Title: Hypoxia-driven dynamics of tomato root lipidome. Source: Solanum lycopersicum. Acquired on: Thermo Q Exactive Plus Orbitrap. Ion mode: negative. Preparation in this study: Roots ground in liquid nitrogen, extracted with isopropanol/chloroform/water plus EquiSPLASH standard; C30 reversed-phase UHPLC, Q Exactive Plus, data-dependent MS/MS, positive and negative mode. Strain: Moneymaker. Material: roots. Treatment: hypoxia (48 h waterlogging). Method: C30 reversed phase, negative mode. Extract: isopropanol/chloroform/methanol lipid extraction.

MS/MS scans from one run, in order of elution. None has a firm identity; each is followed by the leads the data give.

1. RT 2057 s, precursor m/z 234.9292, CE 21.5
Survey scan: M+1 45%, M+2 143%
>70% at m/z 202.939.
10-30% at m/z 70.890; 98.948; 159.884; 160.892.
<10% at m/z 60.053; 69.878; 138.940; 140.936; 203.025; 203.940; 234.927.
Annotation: Reads as inorganic or metal-containing ion.

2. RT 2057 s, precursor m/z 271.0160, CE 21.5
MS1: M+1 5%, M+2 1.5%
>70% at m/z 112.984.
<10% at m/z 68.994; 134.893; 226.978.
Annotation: Reads as inorganic or metal-containing ion.

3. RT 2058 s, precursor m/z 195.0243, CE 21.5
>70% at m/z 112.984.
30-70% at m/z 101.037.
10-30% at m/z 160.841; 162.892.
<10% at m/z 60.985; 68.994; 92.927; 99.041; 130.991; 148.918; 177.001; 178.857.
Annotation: Reads as inorganic or metal-containing ion. The spectrum may be mixed.

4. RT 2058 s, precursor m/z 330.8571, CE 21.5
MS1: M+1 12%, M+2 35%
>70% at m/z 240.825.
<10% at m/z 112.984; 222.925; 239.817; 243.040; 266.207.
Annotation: Reads as inorganic or metal-containing ion. This scan alone may not settle the call.

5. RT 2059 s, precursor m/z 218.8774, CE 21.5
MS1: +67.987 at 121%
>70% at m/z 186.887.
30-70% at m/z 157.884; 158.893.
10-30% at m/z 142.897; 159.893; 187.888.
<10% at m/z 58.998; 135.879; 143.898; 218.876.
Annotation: Reads as inorganic or metal-containing ion.

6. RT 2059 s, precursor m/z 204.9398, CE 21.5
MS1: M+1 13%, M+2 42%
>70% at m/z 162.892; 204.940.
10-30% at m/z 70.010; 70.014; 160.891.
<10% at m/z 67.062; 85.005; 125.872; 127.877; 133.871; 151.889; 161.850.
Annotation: Reads as inorganic or metal-containing ion.

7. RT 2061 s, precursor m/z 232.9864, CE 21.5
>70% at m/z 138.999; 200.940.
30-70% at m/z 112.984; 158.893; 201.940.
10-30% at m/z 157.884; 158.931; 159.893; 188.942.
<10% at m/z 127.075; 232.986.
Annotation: Reads as inorganic or metal-containing ion. The spectrum may be mixed.

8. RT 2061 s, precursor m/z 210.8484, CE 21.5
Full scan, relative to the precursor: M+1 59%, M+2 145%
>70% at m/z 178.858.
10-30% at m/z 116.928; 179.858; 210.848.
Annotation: Reads as inorganic or metal-containing ion.

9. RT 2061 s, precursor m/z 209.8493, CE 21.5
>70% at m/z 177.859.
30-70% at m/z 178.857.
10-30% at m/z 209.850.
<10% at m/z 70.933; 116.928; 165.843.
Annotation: Reads as inorganic or metal-containing ion.

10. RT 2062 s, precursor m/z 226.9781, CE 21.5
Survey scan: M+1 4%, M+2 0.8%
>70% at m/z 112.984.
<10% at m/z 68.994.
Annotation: Reads as inorganic or metal-containing ion. This scan alone may not settle the call.

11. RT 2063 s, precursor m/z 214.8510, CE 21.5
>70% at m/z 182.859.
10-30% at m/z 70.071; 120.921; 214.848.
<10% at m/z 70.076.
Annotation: Reads as inorganic or metal-containing ion. This scan alone may not settle the call. The spectrum may be mixed.

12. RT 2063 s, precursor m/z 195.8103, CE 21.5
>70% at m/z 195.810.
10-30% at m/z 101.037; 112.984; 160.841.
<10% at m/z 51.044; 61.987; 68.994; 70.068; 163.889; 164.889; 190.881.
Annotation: Reads as inorganic or metal-containing ion.

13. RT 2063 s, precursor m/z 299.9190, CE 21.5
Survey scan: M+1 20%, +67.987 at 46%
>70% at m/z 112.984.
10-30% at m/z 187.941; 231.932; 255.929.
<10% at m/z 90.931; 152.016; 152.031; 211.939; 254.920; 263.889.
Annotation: Reads as inorganic or metal-containing ion.

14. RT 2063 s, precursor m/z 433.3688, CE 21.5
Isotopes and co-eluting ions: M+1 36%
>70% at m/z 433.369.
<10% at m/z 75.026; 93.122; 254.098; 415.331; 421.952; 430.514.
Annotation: Best ion formula, uncertain: C28H49O3-. This scan alone may not settle the call.

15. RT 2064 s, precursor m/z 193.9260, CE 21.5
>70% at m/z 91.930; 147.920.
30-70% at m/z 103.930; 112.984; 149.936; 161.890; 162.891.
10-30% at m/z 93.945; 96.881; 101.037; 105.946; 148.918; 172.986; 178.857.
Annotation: Reads as inorganic or metal-containing ion. The spectrum may be mixed.

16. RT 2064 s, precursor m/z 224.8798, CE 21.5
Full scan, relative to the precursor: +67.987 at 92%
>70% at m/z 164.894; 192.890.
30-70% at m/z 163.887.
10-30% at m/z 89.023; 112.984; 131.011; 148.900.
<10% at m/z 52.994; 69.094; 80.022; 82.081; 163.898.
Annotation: Reads as inorganic or metal-containing ion.

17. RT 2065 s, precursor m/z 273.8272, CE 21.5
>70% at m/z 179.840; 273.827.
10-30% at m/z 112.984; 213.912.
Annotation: Reads as inorganic or metal-containing ion. This scan alone may not settle the call.

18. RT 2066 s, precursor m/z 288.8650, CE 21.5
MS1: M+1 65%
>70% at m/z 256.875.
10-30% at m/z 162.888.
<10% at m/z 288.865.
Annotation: Reads as inorganic or metal-containing ion. This scan alone may not settle the call.

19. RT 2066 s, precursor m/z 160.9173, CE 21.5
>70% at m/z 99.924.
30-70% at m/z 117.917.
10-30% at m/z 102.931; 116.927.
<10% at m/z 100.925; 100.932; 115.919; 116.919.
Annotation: Reads as inorganic or metal-containing ion. The spectrum may be mixed.

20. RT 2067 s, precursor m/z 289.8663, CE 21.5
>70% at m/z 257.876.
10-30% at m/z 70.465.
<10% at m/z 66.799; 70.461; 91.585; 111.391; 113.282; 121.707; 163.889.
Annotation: Reads as inorganic or metal-containing ion. This scan alone may not settle the call.

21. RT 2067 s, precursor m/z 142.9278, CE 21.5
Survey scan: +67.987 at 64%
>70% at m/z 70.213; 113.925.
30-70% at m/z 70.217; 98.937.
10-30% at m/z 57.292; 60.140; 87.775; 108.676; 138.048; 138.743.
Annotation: Reads as inorganic or metal-containing ion. This scan alone may not settle the call.

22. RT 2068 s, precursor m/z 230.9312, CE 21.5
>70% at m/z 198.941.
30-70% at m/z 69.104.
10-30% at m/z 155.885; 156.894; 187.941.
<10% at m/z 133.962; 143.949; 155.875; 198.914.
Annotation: Reads as inorganic or metal-containing ion.

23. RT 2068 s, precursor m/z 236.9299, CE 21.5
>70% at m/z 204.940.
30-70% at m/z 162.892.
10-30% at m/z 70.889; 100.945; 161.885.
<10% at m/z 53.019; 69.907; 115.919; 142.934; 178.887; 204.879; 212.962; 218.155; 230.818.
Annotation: Reads as inorganic or metal-containing ion.

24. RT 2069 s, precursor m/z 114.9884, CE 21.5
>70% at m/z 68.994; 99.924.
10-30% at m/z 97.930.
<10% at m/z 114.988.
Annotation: Reads as inorganic or metal-containing ion. This scan alone may not settle the call. The spectrum may be mixed.

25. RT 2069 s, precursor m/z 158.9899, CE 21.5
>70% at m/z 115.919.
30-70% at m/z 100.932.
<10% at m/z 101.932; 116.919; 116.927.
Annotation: Reads as inorganic or metal-containing ion. The spectrum may be mixed.

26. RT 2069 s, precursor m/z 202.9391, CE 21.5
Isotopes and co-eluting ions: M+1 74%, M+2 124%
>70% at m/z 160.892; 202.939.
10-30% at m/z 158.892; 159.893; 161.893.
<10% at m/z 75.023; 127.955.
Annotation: Reads as inorganic or metal-containing ion.

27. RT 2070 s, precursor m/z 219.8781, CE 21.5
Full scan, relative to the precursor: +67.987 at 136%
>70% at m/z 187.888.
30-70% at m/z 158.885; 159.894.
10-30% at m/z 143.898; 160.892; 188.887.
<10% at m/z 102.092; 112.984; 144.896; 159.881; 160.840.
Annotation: Reads as inorganic or metal-containing ion.

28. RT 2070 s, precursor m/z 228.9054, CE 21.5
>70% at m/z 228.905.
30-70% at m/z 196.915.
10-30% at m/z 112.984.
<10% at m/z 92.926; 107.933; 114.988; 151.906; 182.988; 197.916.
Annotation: Reads as inorganic or metal-containing ion.

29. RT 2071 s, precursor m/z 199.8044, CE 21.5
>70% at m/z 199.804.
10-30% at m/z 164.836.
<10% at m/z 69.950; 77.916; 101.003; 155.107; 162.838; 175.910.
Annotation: Reads as inorganic or metal-containing ion.
